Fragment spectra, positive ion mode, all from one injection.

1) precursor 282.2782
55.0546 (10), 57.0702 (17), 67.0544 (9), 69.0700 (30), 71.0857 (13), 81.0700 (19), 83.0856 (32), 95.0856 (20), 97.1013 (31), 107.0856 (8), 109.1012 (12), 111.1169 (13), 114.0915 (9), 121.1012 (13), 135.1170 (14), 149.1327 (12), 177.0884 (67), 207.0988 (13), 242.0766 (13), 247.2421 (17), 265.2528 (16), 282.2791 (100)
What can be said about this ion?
Losses from the precursor: NH3 to 265.2528, H2O + NH3 to 247.2421. Composition C18H36NO+; not identified further. Class: Fatty Acyls. Elutes at 8.9 min.

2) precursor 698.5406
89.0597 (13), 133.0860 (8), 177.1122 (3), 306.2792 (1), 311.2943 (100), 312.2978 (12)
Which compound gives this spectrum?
[M+NH4]+ of C36H72O11; probably CCCCCCCCCCCCCCCCCC(=O)OCCOCCOCCOCCOCCOCCOCCOCCOCCO or a near isomer. Elutes at 8.9 min.
Chance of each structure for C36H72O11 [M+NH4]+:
CCCCCCCCCCCCCCCCCC(=O)OCCOCCOCCOCCOCCOCCOCCOCCOCCO: 74%
none of these: 26%

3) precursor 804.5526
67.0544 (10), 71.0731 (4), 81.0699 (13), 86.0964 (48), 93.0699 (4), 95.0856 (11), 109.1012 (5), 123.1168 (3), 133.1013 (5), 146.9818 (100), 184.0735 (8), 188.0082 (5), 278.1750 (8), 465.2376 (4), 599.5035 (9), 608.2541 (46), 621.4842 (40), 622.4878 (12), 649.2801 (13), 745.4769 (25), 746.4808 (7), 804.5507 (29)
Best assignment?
A weak lead: PC 36:4, C44H80NO8P, [M+Na]+. Elutes at 9.0 min.

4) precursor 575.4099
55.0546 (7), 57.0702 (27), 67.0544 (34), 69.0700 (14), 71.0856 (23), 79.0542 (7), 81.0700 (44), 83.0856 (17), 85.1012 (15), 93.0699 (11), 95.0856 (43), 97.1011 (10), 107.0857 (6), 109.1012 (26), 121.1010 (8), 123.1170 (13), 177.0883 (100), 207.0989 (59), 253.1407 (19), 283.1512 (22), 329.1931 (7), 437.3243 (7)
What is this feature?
Ion formula probably C38H55O4+. Another ion of the same compound would help confirm this. Elutes at 9.0 min.

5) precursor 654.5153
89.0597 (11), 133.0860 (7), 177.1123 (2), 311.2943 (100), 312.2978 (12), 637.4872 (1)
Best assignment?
[M+NH4]+ of C34H68O10; probably CCCCCCCCCCCCCCCCCC(=O)OCCOCCOCCOCCOCCOCCOCCOCCO or a near isomer. Class: Fatty Acyls. Elutes at 9.0 min.
Chance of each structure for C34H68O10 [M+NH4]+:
CCCCCCCCCCCCCCCCCC(=O)OCCOCCOCCOCCOCCOCCOCCOCCO: 74%
none of these: 26%

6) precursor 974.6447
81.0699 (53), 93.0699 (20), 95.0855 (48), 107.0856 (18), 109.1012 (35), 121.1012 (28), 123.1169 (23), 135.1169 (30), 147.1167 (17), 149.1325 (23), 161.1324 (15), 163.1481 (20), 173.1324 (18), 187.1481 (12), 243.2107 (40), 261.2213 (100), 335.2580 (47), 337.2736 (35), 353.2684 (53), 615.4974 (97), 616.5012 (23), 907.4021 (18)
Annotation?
Small ions: 163.1481 C12H19+, 149.1325 C11H17+, 135.1169 C10H15+, 123.1169 C9H15+, 121.1012 C9H13+, 109.1012 C8H13+, 95.0855 C7H11+, 81.0699 C6H9+. No formula scored well. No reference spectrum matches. Elutes at 9.0 min.

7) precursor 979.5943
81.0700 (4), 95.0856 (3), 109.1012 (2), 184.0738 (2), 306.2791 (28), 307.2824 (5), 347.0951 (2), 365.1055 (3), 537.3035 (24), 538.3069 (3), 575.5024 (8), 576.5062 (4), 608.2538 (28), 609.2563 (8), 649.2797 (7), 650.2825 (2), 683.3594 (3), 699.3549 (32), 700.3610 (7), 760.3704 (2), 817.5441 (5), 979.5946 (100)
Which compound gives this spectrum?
Losses from the precursor: C6H10O5 to 817.5441. Small ions: 109.1012 C8H13+, 95.0856 C7H11+, 81.0700 C6H9+. No formula scored well. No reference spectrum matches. Elutes at 9.0 min.

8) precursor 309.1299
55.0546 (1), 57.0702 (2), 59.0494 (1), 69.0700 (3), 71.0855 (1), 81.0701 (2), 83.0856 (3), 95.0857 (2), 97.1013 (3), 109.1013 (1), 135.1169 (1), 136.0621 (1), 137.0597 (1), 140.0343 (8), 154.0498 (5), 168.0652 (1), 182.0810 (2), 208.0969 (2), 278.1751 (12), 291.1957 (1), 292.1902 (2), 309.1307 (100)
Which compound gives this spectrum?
Ion formula probably C14H22NaO6+. A better scan would help confirm this. Elutes at 9.0 min.

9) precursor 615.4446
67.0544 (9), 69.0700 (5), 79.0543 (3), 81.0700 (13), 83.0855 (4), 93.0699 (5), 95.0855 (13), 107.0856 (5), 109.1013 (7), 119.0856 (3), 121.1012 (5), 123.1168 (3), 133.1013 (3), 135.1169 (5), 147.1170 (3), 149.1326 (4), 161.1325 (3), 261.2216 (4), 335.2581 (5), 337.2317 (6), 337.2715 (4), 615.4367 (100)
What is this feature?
Small ions: 121.1012 C9H13+, 109.1013 C8H13+, 107.0856 C8H11+, 95.0855 C7H11+, 93.0699 C7H9+, 81.0700 C6H9+, 69.0700 C5H9+, 67.0544 C5H7+. Formula candidates: C32H64NaO9+ 0.11. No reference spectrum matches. Elutes at 9.0 min.

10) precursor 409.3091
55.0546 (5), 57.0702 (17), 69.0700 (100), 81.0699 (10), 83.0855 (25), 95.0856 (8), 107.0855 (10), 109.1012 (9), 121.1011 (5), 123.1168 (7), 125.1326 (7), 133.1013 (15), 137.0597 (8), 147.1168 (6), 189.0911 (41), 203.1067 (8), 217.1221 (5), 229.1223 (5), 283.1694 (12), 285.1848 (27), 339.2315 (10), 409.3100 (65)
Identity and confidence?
C28H41O2+; most likely C28H40O2 as [M+H]+. No structure assigned. Elutes at 9.0 min.
Chance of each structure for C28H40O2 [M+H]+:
ganodesterone, CC(C)C(C)C=CC(C)C1CCC2C3=CC(=O)C4=CC(=O)CCC4(C)C3CCC21C: 14%
CC(C)C(C)C=CC(C)C1CCC2C3=C(CCC21C)C1(C)CCC(=O)CC1=CC3=O (in silico): 10%
none of these: 76%

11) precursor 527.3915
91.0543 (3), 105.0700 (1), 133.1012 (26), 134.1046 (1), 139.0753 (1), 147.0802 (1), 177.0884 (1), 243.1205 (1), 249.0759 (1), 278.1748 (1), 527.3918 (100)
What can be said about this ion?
C28H56NaO7+; most likely C28H56O7 as [M+Na]+. No structure assigned. Elutes at 9.0 min.
Chance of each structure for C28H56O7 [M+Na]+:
CCCCCCCCCCCCCCCCCC(=O)OCCOCCOCCOCCOCCO: 19%
CCCCCCCCCCCCCCCC(=O)OCCOCCOCCOCCOCCOCC: 9%
none of these: 72%

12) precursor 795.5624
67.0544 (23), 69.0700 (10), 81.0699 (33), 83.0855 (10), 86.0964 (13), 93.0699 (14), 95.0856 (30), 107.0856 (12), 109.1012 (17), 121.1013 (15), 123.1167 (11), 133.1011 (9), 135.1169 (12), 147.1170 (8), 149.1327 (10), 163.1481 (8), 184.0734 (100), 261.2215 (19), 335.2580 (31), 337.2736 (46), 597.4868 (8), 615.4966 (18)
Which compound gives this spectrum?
Ion formula probably C42H81N2NaO8P+. Another ion of the same compound would help confirm this. Elutes at 9.1 min.

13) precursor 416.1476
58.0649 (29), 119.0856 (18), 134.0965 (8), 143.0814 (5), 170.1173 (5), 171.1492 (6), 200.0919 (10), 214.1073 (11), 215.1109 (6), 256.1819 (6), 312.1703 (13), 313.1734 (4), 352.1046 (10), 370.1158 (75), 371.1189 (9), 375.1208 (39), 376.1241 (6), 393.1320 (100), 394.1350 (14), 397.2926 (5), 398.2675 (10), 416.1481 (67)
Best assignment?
Small ions: 171.1492 C9H19N2O+, 143.0814 C6H11N2O2+, 134.0965 C9H12N+, 119.0856 C9H11+, 58.0649 C3H8N+. No formula scored well. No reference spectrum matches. Elutes at 9.1 min.

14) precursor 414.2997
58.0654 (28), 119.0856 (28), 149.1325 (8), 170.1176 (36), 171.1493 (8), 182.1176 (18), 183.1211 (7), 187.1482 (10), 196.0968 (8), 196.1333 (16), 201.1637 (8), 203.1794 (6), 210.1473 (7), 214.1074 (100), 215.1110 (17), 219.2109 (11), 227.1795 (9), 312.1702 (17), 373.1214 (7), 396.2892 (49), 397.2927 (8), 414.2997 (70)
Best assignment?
Losses from the precursor: H2O to 396.2892. C26H40NO3+; most likely C26H39NO3 as [M+H]+. No structure assigned. Elutes at 9.1 min.
Chance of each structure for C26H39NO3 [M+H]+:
CC=C(C)C1C=CC2CC(C)CC(C)C2C1C(O)=C1C(=O)C(C(C)CC)N(C)C1=O: 8%
Trichobotrysin E, CC=C(C)C1C(C)=CC2CCCC(C)C2C1C(O)=C1C(=O)C(C(C)CC)N(C)C1=O: 8%
none of these: 84%

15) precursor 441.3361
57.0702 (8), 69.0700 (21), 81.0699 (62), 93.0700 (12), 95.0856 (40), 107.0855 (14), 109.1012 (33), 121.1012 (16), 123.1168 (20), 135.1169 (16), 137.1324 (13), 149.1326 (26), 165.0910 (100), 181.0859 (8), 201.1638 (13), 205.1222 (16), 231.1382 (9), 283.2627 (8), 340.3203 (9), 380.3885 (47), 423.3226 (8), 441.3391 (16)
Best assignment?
C29H45O3+; most likely C29H44O3 as [M+H]+. No structure assigned. Elutes at 9.1 min.
Chance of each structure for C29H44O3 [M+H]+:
Vatiquinone, CC(C)=CCCC(C)=CCCC(C)=CCCC(C)(O)CCC1=C(C)C(=O)C(C)=C(C)C1=O: 41%
13'-hydroxy-alpha-tocotrienol, CC(=CCCC(C)=CCCC(C)=CCCC1(C)CCc2c(C)c(O)c(C)c(C)c2O1)CO: 13%
CC(C)=CCCC(C)=CCCC(C)=CCCC1(C)CCc2c(CO)c(O)c(C)c(C)c2O1: 6%
none of these: 40%

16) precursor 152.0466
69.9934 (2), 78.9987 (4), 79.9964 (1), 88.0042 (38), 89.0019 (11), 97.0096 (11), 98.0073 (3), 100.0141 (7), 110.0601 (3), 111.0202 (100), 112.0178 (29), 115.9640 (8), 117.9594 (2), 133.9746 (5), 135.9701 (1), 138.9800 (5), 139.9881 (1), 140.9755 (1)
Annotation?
Ion formula probably C6H11KNO+. Another ion of the same compound would help confirm this. Elutes at 9.1 min.

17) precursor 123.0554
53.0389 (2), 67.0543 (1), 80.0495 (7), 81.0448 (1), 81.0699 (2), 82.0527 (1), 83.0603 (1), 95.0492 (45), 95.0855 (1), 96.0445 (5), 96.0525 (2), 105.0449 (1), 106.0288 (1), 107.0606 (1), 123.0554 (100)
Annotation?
Losses from the precursor: HNCO to 80.0495. Composition C6H7N2O+; not identified further. Elutes at 9.1 min.

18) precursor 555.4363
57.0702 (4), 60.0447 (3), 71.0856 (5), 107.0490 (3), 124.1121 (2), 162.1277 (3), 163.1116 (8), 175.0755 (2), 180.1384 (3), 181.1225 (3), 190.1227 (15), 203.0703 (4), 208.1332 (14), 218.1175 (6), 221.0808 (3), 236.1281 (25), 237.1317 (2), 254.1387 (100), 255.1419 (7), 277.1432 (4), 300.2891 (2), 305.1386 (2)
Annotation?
Ion formula probably C31H59N2O6+. Elutes at 9.2 min.

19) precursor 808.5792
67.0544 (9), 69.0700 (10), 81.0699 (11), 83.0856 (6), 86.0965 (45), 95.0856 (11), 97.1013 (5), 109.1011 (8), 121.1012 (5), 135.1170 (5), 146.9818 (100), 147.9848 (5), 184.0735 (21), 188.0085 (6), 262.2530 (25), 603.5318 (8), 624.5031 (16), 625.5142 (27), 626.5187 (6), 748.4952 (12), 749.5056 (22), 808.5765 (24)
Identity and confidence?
Losses from the precursor: C3H9N to 749.5056. C44H84NNaO8P+; most likely C44H84NO8P as [M+Na]+. No structure assigned. Class: Glycerophospholipids. Elutes at 9.2 min.

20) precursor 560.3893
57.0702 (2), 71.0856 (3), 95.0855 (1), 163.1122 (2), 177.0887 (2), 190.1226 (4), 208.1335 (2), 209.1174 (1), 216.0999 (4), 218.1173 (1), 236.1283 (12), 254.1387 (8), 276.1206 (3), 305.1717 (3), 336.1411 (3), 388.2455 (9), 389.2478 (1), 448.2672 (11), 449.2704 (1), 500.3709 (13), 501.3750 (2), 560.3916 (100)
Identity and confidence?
Small ions: 163.1122 C11H15O+, 95.0855 C7H11+, 71.0856 C5H11+, 57.0702 C4H9+. No formula scored well. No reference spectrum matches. Elutes at 9.2 min.

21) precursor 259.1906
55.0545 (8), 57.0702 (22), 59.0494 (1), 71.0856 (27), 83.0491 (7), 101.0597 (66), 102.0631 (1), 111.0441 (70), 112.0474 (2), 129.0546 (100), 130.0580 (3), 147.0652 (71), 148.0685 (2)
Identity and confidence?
[M+H]+ of C14H26O4; probably Mono(2-ethylhexyl) adipate, CCCCC(CC)COC(=O)CCCCC(=O)O or a near isomer. Elutes at 9.2 min.
Chance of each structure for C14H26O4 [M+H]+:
Mono(2-ethylhexyl) adipate, CCCCC(CC)COC(=O)CCCCC(=O)O: 40%
Diisobutyl adipate, CC(C)COC(=O)CCCCC(=O)OCC(C)C: 4%
none of these: 56%

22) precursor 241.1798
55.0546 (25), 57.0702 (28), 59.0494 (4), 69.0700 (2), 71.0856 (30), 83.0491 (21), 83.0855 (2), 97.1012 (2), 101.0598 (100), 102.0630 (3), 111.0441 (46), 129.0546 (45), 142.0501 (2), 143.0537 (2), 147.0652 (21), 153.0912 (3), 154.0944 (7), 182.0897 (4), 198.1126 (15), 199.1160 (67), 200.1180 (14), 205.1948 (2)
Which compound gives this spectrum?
[M+H-H2O]+ of C14H26O4; a weak lead is Mono(2-ethylhexyl) adipate, CCCCC(CC)COC(=O)CCCCC(=O)O or something close to it. Elutes at 9.3 min.

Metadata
Acquired on: Q Exactive
Run details: time: 3 weeks; method: C18 reverse phase, positive ESI, Q Exactive; material: fungal culture extract; run type: medium control; extract: ethyl acetate
Project: Chemical and Genetic Fungal Diversity
Keywords: LCMS, ALTERNARIA
